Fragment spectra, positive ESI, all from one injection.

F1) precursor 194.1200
194.1173 | 1000 (precursor)
152.0822 | 21
148.9772 | 65
135.0439 | 602 (C8H7O2+ (loss of C3H9N))
130.9662 | 71
111.9843 | 22
107.0491 | 24
70.9580 | 20
58.0656 | 223 (C3H8N+ (loss of C8H8O2))
C11H16NO2+; most likely C11H15NO2 as [M+H]+. No structure assigned. Estimated probability 0.87. RT = 555 s.
Chance of each structure for C11H15NO2 [M+H]+: Butyl 4-aminobenzoate, CCCCOC(=O)c1ccc(N)cc1 (28%); pentyl pyridine-4-carboxylate, CCCCCOC(=O)c1ccncc1 (4%); not listed (68%)

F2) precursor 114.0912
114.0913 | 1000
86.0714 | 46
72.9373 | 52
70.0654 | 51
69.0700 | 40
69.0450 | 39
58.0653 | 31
C6H12NO+; most likely C6H11NO as [M+H]+. No structure assigned. RT = 555 s

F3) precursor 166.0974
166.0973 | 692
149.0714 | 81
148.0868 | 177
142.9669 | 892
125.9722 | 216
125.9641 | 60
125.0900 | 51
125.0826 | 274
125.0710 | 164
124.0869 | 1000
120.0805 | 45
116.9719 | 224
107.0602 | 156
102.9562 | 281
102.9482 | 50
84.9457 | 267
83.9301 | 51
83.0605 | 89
C8H12N3O+; most likely C8H11N3O as [M+H]+. No structure assigned. RT = 556 s

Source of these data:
Source: Homo sapiens
MS platform: Q Exactive
Preparation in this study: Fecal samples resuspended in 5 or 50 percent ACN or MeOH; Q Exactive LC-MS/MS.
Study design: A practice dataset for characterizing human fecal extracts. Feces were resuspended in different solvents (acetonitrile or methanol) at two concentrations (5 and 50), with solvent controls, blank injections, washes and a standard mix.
Material: feces
Extract: 50% acetonitrile
Dataset: Fecal characterization test dataset
MassIVE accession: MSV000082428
